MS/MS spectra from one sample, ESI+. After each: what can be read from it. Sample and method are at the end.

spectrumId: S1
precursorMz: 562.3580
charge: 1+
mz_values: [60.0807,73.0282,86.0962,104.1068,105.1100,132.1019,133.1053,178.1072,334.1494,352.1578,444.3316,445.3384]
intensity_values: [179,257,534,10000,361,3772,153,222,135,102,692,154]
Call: By mass alone: 132.1019 C6H14NO2+, 104.1068 C5H14NO+, 86.0962 C5H12N+. Commonly read as 104.1068 (choline), though other structures fit. Ranked ion formulas (unconfirmed): C28H52NO10+ (score 0.76, explains 87%). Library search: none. Retention 996 s.

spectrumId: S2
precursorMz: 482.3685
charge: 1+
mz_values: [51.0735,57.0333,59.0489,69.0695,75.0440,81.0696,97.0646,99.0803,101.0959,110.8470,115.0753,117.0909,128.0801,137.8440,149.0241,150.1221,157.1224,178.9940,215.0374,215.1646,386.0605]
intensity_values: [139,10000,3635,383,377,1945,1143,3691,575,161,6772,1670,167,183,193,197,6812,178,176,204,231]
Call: Ion C24H52NO8+, likely [M+NH4]+ of C24H48O8; structure open. Class: Organooxygen compounds. Estimated probability 0.89. Retention 999 s.
Ranked candidates for C24H48O8 [M+NH4]+: 0.22 C=CCOCC(C)OCC(C)OCC(C)OCC(C)OCC(C)OCC(C)OCC(C)O (in silico) | 0.78 something else
Fragment ions: 157.1224 = C9H17O2+ | 117.0909 = C6H13O2+ | 115.0753 = C6H11O2+ | 101.0959 = C6H13O+ | 99.0803 = C6H11O+ | 97.0646 = C6H9O+ | 81.0696 = C6H9+ | 59.0489 = C3H7O+ | 57.0333 = C3H5O+

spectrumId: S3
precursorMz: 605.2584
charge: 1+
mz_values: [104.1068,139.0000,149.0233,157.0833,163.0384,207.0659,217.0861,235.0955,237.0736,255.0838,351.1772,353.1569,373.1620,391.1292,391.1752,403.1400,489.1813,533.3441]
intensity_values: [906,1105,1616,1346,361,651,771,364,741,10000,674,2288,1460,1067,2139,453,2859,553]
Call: Ion formula probably C31H41O12+. This scan alone may not settle the call. Retention 1000 s.

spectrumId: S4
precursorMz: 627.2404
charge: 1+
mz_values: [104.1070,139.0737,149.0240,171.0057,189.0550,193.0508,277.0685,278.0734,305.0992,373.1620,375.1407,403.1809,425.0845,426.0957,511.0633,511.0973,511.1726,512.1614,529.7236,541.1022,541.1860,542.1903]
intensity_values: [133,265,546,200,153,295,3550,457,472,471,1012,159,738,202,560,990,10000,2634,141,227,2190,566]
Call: Ion C31H40NaO12+, likely [M+Na]+ of C31H40O12; structure open. This scan alone may not settle the call. Estimated probability 0.91. Retention 1000 s.
Fragment ions: 425.0845 = C20H18NaO9+ | 375.1407 = C18H24NaO7+ | 373.1620 = C19H26NaO6+ | 305.0992 = C14H18NaO6+ | 277.0685 = C12H14NaO6+ | 149.0240 = C8H5O3+

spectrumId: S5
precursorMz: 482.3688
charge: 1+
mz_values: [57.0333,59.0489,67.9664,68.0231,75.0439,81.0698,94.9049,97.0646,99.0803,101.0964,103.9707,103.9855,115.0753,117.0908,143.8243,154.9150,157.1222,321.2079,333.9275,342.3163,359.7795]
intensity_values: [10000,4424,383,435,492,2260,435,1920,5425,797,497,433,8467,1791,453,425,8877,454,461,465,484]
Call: Ion C24H52NO8+, likely [M+NH4]+ of C24H48O8; structure open. Class: Organooxygen compounds. Estimated probability 0.88. Retention 1001 s.
Ranked candidates for C24H48O8 [M+NH4]+: 0.22 C=CCOCC(C)OCC(C)OCC(C)OCC(C)OCC(C)OCC(C)OCC(C)O (in silico) | 0.78 something else
Fragment ions: 157.1222 = C9H17O2+ | 117.0908 = C6H13O2+ | 115.0753 = C6H11O2+ | 101.0964 = C6H13O+ | 99.0803 = C6H11O+ | 97.0646 = C6H9O+ | 81.0698 = C6H9+ | 75.0439 = C3H7O2+ | 59.0489 = C3H7O+ | 57.0333 = C3H5O+

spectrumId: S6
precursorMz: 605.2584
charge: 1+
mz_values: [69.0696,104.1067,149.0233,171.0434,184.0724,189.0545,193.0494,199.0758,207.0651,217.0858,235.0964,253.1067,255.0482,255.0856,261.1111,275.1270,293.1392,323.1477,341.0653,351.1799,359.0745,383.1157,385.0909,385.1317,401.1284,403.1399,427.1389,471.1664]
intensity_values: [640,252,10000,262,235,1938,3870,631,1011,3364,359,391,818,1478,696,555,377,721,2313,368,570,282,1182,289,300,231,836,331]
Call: Ion C31H41O12+, likely [M+H]+ of C31H40O12; structure open. Estimated probability 0.88. Retention 1008 s.
Fragment ions: 427.1389 = C23H23O8+ (loss of C8H18O4) | 385.0909 = C20H17O8+ | 341.0653 = C18H13O7+ | 275.1270 = C16H19O4+ | 261.1111 = C15H17O4+ | 255.0856 = C12H15O6+ | 217.0858 = C13H13O3+ | 207.0651 = C11H11O4+ | 199.0758 = C13H11O2+ | 193.0494 = C10H9O4+ | 189.0545 = C11H9O3+ | 149.0233 = C8H5O3+ | 69.0696 = C5H9+

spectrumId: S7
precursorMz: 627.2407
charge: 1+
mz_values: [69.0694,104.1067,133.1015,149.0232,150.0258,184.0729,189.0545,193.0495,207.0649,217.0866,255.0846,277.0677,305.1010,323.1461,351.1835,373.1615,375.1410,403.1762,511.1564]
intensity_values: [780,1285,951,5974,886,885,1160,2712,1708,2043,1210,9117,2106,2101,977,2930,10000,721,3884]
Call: Ion C31H40NaO12+, likely [M+Na]+ of C31H40O12; structure open. Estimated probability 0.83. Retention 1008 s.
Fragment ions: 511.1564 = C25H28NaO10+ (loss of C6H12O2) | 375.1410 = C18H24NaO7+ | 373.1615 = C19H26NaO6+ | 323.1461 = C15H24NaO6+ | 305.1010 = C16H17O6+ | 277.0677 = C12H14NaO6+ | 255.0846 = C10H16NaO6+ | 217.0866 = C13H13O3+ | 207.0649 = C11H11O4+ | 193.0495 = C10H9O4+ | 189.0545 = C11H9O3+ | 149.0232 = C8H5O3+ | 133.1015 = C10H13+ | 69.0694 = C5H9+

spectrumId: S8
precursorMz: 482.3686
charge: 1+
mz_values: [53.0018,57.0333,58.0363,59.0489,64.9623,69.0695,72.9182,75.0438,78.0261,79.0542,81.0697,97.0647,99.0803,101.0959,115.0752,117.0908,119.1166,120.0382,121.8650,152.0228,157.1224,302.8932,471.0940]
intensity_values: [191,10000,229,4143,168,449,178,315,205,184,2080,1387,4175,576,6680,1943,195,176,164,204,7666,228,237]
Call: Ion C24H52NO8+, likely [M+NH4]+ of C24H48O8; structure open. Class: Organooxygen compounds. Estimated probability 0.89. Retention 1010 s.
Ranked candidates for C24H48O8 [M+NH4]+: 0.22 C=CCOCC(C)OCC(C)OCC(C)OCC(C)OCC(C)OCC(C)OCC(C)O (in silico) | 0.78 something else
Fragment ions: 157.1224 = C9H17O2+ | 117.0908 = C6H13O2+ | 115.0752 = C6H11O2+ | 101.0959 = C6H13O+ | 99.0803 = C6H11O+ | 97.0647 = C6H9O+ | 81.0697 = C6H9+ | 69.0695 = C5H9+ | 59.0489 = C3H7O+ | 57.0333 = C3H5O+

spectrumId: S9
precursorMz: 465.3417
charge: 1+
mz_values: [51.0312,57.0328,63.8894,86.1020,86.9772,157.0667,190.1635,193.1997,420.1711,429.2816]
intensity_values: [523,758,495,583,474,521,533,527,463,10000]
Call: The ion is C24H49O8+. This scan alone may not settle the call. Retention 1011 s.

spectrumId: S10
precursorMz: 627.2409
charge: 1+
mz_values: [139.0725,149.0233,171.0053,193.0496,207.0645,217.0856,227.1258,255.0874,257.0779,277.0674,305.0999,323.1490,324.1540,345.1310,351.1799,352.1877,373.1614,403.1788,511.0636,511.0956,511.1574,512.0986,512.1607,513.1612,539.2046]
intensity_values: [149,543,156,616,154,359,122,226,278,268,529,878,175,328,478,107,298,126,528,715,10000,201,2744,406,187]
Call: Ion C31H40NaO12+, likely [M+Na]+ of C31H40O12; structure open. Class: Benzene and substituted derivatives. Estimated probability 0.77. Retention 1019 s.
Fragment ions: 511.1574 = C25H28NaO10+ (loss of C6H12O2) | 351.1799 = C19H27O6+ | 323.1490 = C17H23O6+ | 305.0999 = C14H18NaO6+ | 193.0496 = C10H9O4+ | 149.0233 = C8H5O3+

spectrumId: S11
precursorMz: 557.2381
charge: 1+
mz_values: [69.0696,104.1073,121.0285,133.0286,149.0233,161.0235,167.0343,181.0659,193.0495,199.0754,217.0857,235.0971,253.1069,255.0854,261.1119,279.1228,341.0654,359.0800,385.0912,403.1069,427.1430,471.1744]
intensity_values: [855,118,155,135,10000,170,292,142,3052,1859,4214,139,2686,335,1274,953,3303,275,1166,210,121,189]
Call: Ion formula probably C30H37O10+. Estimated probability 0.57. Retention 1032 s.
Fragment ions: 385.0912 = C20H17O8+ (loss of C10H20O2) | 341.0654 = C18H13O7+ | 279.1228 = C15H19O5+ | 261.1119 = C15H17O4+ | 253.1069 = C13H17O5+ | 217.0857 = C13H13O3+ | 199.0754 = C13H11O2+ | 193.0495 = C10H9O4+ | 149.0233 = C8H5O3+ | 69.0696 = C5H9+

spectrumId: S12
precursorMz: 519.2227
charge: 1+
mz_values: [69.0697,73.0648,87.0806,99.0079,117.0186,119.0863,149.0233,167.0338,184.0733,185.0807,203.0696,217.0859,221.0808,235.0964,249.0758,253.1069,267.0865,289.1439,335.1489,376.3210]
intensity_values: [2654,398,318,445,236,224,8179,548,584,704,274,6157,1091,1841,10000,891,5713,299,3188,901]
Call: Ranked ion formulas (unconfirmed): C27H35O10+ (score 0.86, explains 94%). If C27H35O10+: peaks explained: 335.1489 C18H23O6+, 267.0865 C13H15O6+, 253.1069 C13H17O5+, 249.0758 C13H13O5+, 235.0964 C13H15O4+, 221.0808 C12H13O4+, 217.0859 C13H13O3+, 185.0807 C9H13O4+, 167.0338 C8H7O4+, 149.0233 C8H5O3+, 99.0079 C4H3O3+, 69.0697 C5H9+. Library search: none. Retention 1038 s.

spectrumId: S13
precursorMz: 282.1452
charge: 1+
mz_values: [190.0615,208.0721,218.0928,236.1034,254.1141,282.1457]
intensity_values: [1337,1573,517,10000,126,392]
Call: Tentatively CCOC(=O)C(=CNc1cc(C)nn1C)C(=O)OCC (C13H19N3O4, [M+H]+). Estimated probability 0.52. Retention 1039 s.
Ranked candidates for C13H19N3O4 [M+H]+: 0.52 CCOC(=O)C(=CNc1cc(C)nn1C)C(=O)OCC | 0.06 CCOC(=O)C(=CNc1ccnn1CC)C(=O)OCC | 0.05 CCOC(=O)Nc1cc(NC(=O)OCC)c(C)nc1C | 0.37 something else
Fragment ions: 282.1457 = C13H20N3O4+ (precursor) | 236.1034 = C11H14N3O3+ (loss of C2H6O) | 218.0928 = C11H12N3O2+ (loss of C2H8O2) | 208.0721 = C9H10N3O3+ (loss of C4H10O) | 190.0615 = C11H10O3+•

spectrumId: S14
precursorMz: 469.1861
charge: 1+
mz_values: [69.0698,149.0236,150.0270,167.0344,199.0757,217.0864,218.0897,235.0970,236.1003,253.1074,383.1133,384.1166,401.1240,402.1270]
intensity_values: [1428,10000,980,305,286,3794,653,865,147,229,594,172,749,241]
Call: Ion formula probably C26H29O8+. Estimated probability 0.58. Retention 1042 s.
Fragment ions: 401.1240 = C21H21O8+ (loss of C5H8) | 383.1133 = C21H19O7+ (loss of C5H10O) | 235.0970 = C13H15O4+ | 217.0864 = C13H13O3+ | 149.0236 = C8H5O3+ | 69.0698 = C5H9+

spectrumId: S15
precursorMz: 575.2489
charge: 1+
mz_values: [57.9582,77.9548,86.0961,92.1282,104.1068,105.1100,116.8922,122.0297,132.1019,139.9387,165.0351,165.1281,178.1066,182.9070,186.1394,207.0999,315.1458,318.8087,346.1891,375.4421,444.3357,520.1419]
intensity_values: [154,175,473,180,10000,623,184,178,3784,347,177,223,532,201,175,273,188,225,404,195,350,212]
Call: The ion is C30H39O11+. This scan alone may not settle the call. Much of the strong signal is not assigned to this ion. Retention 1044 s.

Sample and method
Source given for the study: environmental samples
Instrument: Q Exactive
Preparation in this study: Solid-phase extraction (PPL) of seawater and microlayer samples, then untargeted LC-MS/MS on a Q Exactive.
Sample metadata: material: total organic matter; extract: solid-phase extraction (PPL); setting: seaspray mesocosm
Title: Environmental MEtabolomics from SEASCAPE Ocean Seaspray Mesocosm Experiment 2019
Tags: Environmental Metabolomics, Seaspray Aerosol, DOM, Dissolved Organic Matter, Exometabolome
